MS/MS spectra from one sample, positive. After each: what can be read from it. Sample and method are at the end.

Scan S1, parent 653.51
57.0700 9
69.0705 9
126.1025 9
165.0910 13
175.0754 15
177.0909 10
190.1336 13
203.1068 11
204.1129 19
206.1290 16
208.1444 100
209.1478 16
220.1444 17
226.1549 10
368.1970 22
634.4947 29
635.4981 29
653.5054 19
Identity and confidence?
Fragments with one fitting formula: 69.0705 C5H9+, 57.0700 C4H9+. No formula scored well. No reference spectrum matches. It comes off at 7.1 min.

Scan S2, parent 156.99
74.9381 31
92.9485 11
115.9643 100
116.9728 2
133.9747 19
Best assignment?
Likely inorganic or metal-containing ion. (p = 0.80). It comes off at 7.1 min.

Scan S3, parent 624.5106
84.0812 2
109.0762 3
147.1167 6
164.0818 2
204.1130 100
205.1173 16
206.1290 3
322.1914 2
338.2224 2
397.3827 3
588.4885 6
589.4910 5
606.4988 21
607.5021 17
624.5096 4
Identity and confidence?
Fragments with one fitting formula: 147.1167 C11H15+. No formula scored well. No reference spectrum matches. It comes off at 7.1 min.

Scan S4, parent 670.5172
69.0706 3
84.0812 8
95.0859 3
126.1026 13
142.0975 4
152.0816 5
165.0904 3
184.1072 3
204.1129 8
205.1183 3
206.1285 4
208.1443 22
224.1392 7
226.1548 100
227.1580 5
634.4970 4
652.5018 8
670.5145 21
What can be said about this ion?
Fragments with one fitting formula: 152.0816 C7H10N3O+, 84.0812 C5H10N+. No formula scored well. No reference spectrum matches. It comes off at 7.1 min.

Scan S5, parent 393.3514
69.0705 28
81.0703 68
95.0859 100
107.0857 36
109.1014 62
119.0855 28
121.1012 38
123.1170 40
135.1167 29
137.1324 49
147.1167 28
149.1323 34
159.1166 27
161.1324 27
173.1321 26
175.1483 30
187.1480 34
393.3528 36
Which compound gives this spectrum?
Fragments with one fitting formula: 173.1321 C13H17+, 161.1324 C12H17+, 159.1166 C12H15+, 149.1323 C11H17+, 147.1167 C11H15+, 137.1324 C10H17+, 135.1167 C10H15+, 123.1170 C9H15+, 121.1012 C9H13+, 119.0855 C9H11+, 109.1014 C8H13+, 107.0857 C8H11+, 95.0859 C7H11+, 81.0703 C6H9+, 69.0705 C5H9+. No formula scored well. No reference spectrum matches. It comes off at 7.1 min.

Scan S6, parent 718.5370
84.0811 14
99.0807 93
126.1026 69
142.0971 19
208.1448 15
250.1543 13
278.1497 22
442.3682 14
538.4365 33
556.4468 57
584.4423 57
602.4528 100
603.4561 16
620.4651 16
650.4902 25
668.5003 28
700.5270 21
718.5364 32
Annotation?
Fragments with one fitting formula: 142.0971 C6H12N3O+, 99.0807 C6H11O+, 84.0811 C5H10N+. No formula scored well. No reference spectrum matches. It comes off at 7.1 min.

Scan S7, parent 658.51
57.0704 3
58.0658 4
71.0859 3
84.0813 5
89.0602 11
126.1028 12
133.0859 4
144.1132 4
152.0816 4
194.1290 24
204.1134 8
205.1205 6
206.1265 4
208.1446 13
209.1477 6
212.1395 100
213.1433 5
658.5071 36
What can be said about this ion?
Fragments with one fitting formula: 89.0602 C4H9O2+, 84.0813 C5H10N+. No formula scored well. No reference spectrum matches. It comes off at 7.2 min.

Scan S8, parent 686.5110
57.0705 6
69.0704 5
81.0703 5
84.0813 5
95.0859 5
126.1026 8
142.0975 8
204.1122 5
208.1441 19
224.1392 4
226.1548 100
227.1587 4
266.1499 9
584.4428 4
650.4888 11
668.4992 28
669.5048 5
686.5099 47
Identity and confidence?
Fragments with one fitting formula: 142.0975 C6H12N3O+, 84.0813 C5H10N+, 57.0705 C4H9+. No formula scored well. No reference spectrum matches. It comes off at 7.2 min.

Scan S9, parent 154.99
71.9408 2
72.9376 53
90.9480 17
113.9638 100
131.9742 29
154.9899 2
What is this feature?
Likely inorganic or metal-containing ion. (p = 0.80). It comes off at 7.2 min.

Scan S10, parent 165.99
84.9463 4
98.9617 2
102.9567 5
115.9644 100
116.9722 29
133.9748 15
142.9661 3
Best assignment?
Likely inorganic or metal-containing ion. (p = 0.80). It comes off at 7.2 min.

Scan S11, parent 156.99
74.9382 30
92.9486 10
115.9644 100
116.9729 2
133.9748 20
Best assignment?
Likely inorganic or metal-containing ion. (p = 0.80). It comes off at 7.2 min.

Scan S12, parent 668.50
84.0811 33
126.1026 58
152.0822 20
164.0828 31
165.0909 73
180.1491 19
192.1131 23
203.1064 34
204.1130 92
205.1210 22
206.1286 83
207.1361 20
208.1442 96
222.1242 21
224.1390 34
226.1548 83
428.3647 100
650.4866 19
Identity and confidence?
Fragments with one fitting formula: 152.0822 C7H10N3O+, 84.0811 C5H10N+. Possible markers: 84.0811 (lysine or pipecolate immonium). No formula scored well. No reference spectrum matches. It comes off at 7.2 min.

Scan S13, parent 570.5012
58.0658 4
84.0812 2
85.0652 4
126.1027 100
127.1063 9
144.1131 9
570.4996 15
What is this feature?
Fragments with one fitting formula: 144.1131 C6H14N3O+. No formula scored well. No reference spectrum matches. It comes off at 7.2 min.

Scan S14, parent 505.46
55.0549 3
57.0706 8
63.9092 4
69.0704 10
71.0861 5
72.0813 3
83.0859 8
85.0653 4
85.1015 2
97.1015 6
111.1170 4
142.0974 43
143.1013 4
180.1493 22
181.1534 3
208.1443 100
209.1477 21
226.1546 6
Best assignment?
Fragments with one fitting formula: 142.0974 C6H12N3O+, 97.1015 C7H13+, 83.0859 C6H11+, 69.0704 C5H9+, 57.0706 C4H9+. No formula scored well. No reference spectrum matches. It comes off at 7.2 min.

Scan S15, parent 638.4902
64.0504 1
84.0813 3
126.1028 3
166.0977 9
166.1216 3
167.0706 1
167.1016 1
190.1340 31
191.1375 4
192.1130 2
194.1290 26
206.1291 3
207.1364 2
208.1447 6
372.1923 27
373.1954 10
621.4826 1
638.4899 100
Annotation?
Fragments with one fitting formula: 166.0977 C8H12N3O+, 84.0813 C5H10N+. No formula scored well. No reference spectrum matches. It comes off at 7.2 min.

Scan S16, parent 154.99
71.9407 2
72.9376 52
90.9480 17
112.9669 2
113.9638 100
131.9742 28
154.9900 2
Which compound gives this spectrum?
Likely inorganic or metal-containing ion. (p = 0.80). It comes off at 7.2 min.

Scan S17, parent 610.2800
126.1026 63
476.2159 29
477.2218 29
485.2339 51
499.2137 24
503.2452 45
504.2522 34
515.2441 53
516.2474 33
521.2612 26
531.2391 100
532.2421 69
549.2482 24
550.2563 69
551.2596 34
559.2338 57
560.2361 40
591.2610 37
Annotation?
No formula scored well. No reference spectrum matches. It comes off at 7.2 min.

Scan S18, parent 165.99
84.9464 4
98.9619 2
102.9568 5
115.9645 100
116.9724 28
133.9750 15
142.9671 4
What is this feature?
Likely inorganic or metal-containing ion. (p = 0.80). It comes off at 7.2 min.

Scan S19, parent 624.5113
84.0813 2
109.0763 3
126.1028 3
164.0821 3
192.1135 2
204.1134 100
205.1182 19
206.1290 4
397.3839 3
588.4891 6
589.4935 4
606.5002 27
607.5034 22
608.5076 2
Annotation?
No formula scored well. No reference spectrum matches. It comes off at 7.2 min.

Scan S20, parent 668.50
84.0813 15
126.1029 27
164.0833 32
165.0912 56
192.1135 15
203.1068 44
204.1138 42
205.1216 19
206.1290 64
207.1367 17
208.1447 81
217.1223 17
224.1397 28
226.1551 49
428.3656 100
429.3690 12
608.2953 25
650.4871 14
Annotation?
Fragments with one fitting formula: 84.0813 C5H10N+. Possible markers: 84.0813 (lysine or pipecolate immonium). No formula scored well. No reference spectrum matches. It comes off at 7.2 min.

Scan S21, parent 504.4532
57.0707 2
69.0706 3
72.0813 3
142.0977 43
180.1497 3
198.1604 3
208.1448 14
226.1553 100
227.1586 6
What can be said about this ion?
Fragments with one fitting formula: 142.0977 C6H12N3O+. No formula scored well. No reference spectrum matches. It comes off at 7.3 min.

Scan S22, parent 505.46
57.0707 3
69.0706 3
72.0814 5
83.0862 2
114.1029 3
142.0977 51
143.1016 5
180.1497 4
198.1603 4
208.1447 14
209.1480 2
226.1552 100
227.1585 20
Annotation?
Fragments with one fitting formula: 142.0977 C6H12N3O+, 72.0814 C4H10N+. No formula scored well. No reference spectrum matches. It comes off at 7.3 min.

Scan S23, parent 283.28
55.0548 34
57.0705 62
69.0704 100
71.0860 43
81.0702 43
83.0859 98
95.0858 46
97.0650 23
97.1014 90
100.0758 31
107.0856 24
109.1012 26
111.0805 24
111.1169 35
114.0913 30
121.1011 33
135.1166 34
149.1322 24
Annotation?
Fragments with one fitting formula: 83.0859 C6H11+, 81.0702 C6H9+, 71.0860 C5H11+, 69.0704 C5H9+, 57.0705 C4H9+, 55.0548 C4H7+. No formula scored well. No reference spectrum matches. It comes off at 7.3 min.

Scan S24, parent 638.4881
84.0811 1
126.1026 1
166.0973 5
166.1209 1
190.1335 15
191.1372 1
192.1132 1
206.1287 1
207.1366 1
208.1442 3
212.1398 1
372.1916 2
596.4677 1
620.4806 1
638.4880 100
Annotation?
Fragments with one fitting formula: 166.0973 C8H12N3O+. No formula scored well. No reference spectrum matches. It comes off at 7.3 min.

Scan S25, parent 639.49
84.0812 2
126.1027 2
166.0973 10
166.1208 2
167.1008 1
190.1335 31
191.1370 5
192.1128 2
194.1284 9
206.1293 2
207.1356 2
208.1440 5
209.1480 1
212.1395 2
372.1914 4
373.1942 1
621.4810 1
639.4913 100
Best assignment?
Fragments with one fitting formula: 166.0973 C8H12N3O+, 84.0812 C5H10N+. No formula scored well. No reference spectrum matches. It comes off at 7.3 min.

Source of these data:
Organism or sample type: Euphorbiaceae
Instrument: Q-Exactive Plus
Study design: A collection of crude ethyl acetate extracts from New Caledonian Euphorbiaceae plant species, profiled by untargeted LC-MS/MS for natural product discovery and molecular networking. Each run is a different plant sample, so there is no designed comparison between conditions.
Preparation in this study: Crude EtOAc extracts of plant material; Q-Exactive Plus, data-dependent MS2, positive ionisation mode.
Method: Q-Exactive Plus, ddMS2, positive mode
Material: plant crude extract
Extract: ethyl acetate
Setting: New Caledonia
Study: New Caledonian Euphorbiaceae part1
MassIVE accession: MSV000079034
